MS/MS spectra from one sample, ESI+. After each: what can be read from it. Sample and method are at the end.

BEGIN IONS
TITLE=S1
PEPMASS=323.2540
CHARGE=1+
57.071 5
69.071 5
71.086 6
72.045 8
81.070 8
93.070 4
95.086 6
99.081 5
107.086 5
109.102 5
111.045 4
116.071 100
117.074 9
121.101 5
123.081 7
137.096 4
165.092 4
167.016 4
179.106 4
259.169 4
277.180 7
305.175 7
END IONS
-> Fragments with one fitting formula: 123.081 C8H11O+, 116.071 C5H10NO2+, 81.070 C6H9+, 72.045 C3H6NO+, 71.086 C5H11+. Candidate ion formulas, none certain: C15H35N2O5+ 0.08. tR 6.7 min.

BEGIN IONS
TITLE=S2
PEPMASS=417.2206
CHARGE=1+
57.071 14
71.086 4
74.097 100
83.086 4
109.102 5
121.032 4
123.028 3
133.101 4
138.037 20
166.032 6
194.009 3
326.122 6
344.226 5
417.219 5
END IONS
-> Fragments with one fitting formula: 74.097 C4H12N+, 57.071 C4H9+. Candidate ion formulas, none certain: C23H33N2O3S+ 0.45. tR 6.7 min.

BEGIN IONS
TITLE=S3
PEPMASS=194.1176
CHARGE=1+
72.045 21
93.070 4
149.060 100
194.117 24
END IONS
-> Mass differences fit C2H7N to 149.060. Ion C11H16NO2+, likely [M+H]+ of C11H15NO2; structure open. Confidence 0.75. tR 6.7 min.

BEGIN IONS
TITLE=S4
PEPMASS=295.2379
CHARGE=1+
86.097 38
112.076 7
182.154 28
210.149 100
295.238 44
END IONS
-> Ion C17H31N2O2+, likely [M+H]+ of C17H30N2O2; structure open. Confidence 0.86. tR 6.7 min.
Structure candidates for C17H30N2O2 [M+H]+, most likely first: O=C(CCCCCC(=O)N1CCCCC1)N1CCCCC1 (in silico) (13%); other (87%)

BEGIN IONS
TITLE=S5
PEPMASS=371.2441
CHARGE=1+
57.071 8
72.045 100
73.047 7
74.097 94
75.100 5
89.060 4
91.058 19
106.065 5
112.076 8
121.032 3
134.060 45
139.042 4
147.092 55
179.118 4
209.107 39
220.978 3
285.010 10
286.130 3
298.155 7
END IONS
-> Fragments with one fitting formula: 134.060 C8H8NO+, 112.076 C6H10NO+, 106.065 C7H8N+, 74.097 C4H12N+, 72.045 C3H6NO+. tR 6.7 min.

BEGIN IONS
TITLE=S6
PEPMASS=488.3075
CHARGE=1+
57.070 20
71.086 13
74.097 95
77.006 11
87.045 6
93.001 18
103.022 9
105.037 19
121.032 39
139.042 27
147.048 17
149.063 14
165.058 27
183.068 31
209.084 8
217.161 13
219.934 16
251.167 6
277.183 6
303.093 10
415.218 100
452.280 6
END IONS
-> Fragments with one fitting formula: 74.097 C4H12N+, 71.086 C5H11+, 57.070 C4H9+. tR 6.7 min.

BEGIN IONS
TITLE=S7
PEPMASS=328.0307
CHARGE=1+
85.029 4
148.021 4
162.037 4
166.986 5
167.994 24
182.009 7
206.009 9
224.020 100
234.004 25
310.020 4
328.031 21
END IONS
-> Candidate ion formulas, none certain: C12H10NO10+ 0.73; C9H12N3NaO7P+ 0.10. tR 6.7 min.

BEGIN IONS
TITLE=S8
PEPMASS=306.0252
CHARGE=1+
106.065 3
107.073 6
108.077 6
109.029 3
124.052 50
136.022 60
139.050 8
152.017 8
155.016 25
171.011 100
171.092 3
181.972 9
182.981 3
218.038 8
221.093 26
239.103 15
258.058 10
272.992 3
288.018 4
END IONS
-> Tentative composition C14H12NO3S2+. Confidence 0.56. tR 6.7 min.

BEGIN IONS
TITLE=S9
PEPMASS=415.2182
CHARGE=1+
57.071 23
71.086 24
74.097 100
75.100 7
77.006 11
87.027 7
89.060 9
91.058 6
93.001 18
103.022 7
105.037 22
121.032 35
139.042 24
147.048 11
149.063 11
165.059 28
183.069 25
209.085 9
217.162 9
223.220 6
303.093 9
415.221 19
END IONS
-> Fragments with one fitting formula: 89.060 C4H9O2+, 74.097 C4H12N+, 71.086 C5H11+, 57.071 C4H9+. tR 6.7 min.

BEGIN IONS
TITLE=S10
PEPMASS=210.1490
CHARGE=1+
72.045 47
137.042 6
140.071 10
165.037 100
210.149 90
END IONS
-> Tentative composition C12H20NO2+. tR 6.8 min.

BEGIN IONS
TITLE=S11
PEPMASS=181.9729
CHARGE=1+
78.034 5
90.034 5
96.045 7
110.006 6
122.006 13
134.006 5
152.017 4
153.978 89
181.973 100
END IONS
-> Mass differences fit CO to 153.978. Ion C7H4NOS2+, likely [M+H]+ of C7H3NOS2; structure open. Confidence 0.78. tR 6.8 min.

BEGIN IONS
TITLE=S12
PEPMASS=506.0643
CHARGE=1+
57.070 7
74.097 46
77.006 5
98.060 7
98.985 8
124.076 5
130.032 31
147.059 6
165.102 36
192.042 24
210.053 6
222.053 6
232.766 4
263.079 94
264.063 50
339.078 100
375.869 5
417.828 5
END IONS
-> Fragments with one fitting formula: 165.102 C9H13N2O+, 124.076 C7H10NO+, 98.060 C5H8NO+, 74.097 C4H12N+, 57.070 C4H9+. tR 6.8 min.

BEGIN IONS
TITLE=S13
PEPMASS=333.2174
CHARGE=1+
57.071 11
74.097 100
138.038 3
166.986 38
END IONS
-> Fragments with one fitting formula: 74.097 C4H12N+, 57.071 C4H9+. tR 6.8 min.

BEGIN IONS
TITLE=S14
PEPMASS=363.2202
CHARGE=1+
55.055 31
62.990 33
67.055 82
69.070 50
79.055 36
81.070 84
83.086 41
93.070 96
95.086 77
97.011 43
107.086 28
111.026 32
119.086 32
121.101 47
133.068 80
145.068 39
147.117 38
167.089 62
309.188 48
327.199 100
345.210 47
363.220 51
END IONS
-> Mass differences fit H2O to 345.210, 2 H2O to 327.199. Tentative composition C18H35O5S+. Confidence 0.59. tR 6.8 min.

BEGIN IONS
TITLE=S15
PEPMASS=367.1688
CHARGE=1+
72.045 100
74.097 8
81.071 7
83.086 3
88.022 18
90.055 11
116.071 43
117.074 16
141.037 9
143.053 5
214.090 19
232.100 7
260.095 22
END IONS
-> Fragments with one fitting formula: 116.071 C5H10NO2+, 90.055 C3H8NO2+, 81.071 C6H9+, 74.097 C4H12N+, 72.045 C3H6NO+. Candidate ion formulas, none certain: C18H27N2O4S+ 0.39. tR 6.8 min.

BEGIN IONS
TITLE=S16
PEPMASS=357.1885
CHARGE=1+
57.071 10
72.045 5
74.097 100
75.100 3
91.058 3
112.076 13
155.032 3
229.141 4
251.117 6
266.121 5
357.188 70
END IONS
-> Fragments with one fitting formula: 112.076 C6H10NO+, 74.097 C4H12N+. tR 6.8 min.

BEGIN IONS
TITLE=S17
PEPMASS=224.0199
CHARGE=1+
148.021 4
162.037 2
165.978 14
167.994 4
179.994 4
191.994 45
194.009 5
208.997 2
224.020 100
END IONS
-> Mass differences fit CH2O to 194.009, CH4O to 191.994. Tentative composition C10H10NOS2+. Confidence 0.75. tR 6.8 min.
Structure candidates for C10H11NO2S2 [M+H-H2O]+, most likely first: COC(O)CSc1nc2ccccc2s1 (in silico) (12%); other (88%)

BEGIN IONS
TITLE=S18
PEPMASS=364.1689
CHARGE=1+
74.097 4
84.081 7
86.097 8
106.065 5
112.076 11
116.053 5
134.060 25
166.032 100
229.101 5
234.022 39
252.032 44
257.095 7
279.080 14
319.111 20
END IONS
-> Mass differences fit C2H7N to 319.111. Fragments with one fitting formula: 134.060 C8H8NO+, 112.076 C6H10NO+, 86.097 C5H12N+, 84.081 C5H10N+. tR 6.8 min.

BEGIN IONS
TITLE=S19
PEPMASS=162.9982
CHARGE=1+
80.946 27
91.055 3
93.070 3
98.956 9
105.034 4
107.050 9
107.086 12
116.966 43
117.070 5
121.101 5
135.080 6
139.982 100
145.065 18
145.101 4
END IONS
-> Likely inorganic or metal-containing ion. Confidence 0.80. tR 6.8 min.

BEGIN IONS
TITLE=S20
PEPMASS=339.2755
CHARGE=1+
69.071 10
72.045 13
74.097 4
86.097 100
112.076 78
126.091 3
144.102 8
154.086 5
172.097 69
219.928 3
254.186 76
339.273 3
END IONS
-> Fragments with one fitting formula: 144.102 C7H14NO2+, 112.076 C6H10NO+, 86.097 C5H12N+, 72.045 C3H6NO+, 69.071 C5H9+. Possible markers: 86.097 (leucine or isoleucine immonium). tR 6.8 min.

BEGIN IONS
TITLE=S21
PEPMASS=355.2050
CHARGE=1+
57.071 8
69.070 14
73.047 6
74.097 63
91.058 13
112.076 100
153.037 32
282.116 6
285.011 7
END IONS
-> Fragments with one fitting formula: 112.076 C6H10NO+, 74.097 C4H12N+, 69.070 C5H9+. Candidate ion formulas, none certain: C18H31N2O3S+ 0.60. Top candidate: [M+H]+ of C18H30N2O3S. tR 6.8 min.

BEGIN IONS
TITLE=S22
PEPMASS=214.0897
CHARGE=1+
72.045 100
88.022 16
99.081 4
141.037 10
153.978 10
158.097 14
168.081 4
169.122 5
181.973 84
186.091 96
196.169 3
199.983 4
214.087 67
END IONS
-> Fragments with one fitting formula: 72.045 C3H6NO+. tR 6.9 min.

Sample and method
MS platform: Q Exactive HF
Preparation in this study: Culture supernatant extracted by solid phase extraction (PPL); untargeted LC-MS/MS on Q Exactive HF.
Study design: Exo-metabolomics of culture supernatant from iron oxidizing bacteria, compared with medium blanks. Supernatants were solid phase extracted and analysed by untargeted LC-MS/MS.
Material: culture supernatant
Extract: solid phase extraction (PPL)
Study: Iron Oxidizing Bacteria Exo-Metabolomics
Keywords: Non-targeted Metabolomics, Iron Oxidizing Bacteria, Exo-Metabolome
